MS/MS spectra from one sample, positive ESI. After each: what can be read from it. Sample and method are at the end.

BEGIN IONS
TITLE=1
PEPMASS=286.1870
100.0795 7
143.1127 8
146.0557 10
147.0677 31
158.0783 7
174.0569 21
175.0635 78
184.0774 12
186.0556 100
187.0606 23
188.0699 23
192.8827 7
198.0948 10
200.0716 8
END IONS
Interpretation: Probably not a sample metabolite as such: calcium adduct ion, CaC17H28N+. RT 479 s.

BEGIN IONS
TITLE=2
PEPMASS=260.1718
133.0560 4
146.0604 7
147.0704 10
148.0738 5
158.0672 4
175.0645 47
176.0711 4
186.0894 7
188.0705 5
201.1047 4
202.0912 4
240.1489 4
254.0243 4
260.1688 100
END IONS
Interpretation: Probably not a sample metabolite as such: calcium adduct ion, CaC15H26N+. This scan alone may not settle the call. RT 481 s.

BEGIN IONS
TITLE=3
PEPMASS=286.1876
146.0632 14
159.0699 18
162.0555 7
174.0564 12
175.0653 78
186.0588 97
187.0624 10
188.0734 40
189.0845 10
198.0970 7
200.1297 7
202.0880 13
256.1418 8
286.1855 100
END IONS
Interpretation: Probably not a sample metabolite as such: calcium adduct ion, CaC17H28N+. RT 482 s.

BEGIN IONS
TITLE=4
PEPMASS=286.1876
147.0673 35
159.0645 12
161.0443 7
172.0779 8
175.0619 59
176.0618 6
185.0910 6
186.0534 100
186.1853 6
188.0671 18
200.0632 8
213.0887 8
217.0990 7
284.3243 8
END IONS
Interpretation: Probably not a sample metabolite as such: calcium adduct ion, CaC17H28N+. This scan alone may not settle the call. RT 484 s.

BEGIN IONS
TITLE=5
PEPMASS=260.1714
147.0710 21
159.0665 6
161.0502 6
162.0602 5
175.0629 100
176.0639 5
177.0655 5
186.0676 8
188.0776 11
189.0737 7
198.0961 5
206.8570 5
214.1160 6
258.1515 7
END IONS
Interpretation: Probably not a sample metabolite as such: calcium adduct ion, CaC15H26N+. This scan alone may not settle the call. RT 490 s.

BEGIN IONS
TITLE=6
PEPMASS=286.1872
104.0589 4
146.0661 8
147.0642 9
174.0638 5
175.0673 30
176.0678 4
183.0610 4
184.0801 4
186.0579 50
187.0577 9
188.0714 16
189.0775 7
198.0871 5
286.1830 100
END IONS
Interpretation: Probably not a sample metabolite as such: calcium adduct ion, CaC15H29NNa+. RT 490 s.

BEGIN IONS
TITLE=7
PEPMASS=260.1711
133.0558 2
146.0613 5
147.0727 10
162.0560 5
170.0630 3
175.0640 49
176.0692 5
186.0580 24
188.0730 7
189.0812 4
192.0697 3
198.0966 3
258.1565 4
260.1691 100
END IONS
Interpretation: Probably not a sample metabolite as such: calcium adduct ion, CaC15H26N+. This scan alone may not settle the call. RT 492 s.

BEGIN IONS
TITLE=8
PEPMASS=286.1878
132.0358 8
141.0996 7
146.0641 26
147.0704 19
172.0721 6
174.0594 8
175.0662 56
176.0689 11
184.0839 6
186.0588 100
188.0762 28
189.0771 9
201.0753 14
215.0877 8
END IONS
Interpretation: Probably not a sample metabolite as such: calcium adduct ion, CaC17H28N+. RT 492 s.

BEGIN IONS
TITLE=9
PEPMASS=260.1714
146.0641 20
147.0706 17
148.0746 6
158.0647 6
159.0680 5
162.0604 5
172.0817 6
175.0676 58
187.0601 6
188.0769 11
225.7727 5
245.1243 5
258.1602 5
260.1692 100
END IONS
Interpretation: Probably not a sample metabolite as such: calcium adduct ion, CaC15H26N+. This scan alone may not settle the call. RT 494 s.

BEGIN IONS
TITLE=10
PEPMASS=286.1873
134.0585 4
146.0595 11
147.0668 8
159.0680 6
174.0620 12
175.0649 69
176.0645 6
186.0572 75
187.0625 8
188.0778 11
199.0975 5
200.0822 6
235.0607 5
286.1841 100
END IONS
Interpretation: Probably not a sample metabolite as such: calcium adduct ion, CaC17H28N+. This scan alone may not settle the call. RT 494 s.

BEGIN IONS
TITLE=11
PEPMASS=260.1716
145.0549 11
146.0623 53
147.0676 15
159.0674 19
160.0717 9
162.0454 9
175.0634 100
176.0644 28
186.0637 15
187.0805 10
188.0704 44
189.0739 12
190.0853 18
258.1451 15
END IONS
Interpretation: Probably not a sample metabolite as such: calcium adduct ion, CaC15H26N+. This scan alone may not settle the call. RT 500 s.

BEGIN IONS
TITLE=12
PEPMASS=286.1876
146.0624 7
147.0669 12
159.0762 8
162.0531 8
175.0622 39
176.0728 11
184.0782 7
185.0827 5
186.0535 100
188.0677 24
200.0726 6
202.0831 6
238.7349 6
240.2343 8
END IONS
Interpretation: Probably not a sample metabolite as such: calcium adduct ion, CaC17H28N+. This scan alone may not settle the call. RT 502 s.

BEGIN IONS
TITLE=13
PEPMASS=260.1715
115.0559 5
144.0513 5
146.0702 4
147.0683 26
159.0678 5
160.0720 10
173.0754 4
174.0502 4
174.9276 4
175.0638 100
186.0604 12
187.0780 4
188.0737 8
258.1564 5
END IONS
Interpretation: Probably not a sample metabolite as such: calcium adduct ion, CaC15H26N+. This scan alone may not settle the call. RT 504 s.

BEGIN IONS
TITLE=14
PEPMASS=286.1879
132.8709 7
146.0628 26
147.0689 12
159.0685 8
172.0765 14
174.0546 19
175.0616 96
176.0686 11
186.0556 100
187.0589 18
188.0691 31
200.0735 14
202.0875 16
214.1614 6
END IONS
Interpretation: Probably not a sample metabolite as such: calcium adduct ion, CaC17H28N+. RT 505 s.

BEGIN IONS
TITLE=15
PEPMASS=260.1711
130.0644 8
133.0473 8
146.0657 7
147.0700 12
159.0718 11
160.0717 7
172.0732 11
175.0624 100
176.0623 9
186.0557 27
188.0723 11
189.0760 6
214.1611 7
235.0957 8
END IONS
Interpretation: Probably not a sample metabolite as such: calcium adduct ion, CaC15H26N+. This scan alone may not settle the call. RT 511 s.

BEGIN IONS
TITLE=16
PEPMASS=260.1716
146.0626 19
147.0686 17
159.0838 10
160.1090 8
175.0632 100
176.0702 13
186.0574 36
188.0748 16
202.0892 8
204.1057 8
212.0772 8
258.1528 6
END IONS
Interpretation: Probably not a sample metabolite as such: calcium adduct ion, CaC15H26N+. This scan alone may not settle the call. RT 513 s.

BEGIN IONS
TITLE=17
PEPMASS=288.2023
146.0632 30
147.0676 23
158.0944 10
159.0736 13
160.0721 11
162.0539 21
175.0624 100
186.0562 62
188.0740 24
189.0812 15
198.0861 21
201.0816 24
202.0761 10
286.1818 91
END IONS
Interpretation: Probably not a sample metabolite as such: magnesium adduct ion, MgC14H29N2ONa+. RT 513 s.

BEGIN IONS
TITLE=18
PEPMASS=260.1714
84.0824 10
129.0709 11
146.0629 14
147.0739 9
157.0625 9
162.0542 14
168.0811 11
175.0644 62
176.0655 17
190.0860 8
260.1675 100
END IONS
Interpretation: Probably not a sample metabolite as such: calcium adduct ion, CaC15H26N+. This scan alone may not settle the call. RT 515 s.

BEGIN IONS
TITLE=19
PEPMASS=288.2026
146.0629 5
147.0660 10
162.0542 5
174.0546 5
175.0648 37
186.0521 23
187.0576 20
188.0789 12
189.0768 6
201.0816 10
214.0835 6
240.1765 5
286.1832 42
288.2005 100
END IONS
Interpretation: Probably not a sample metabolite as such: magnesium adduct ion, MgC14H29N2ONa+. RT 515 s.

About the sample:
Sample origin: Pseudomonas aeruginosa
Acquired on: microTOF LC
Extract: ethyl acetate/methanol
Strain: PA14
Genotype: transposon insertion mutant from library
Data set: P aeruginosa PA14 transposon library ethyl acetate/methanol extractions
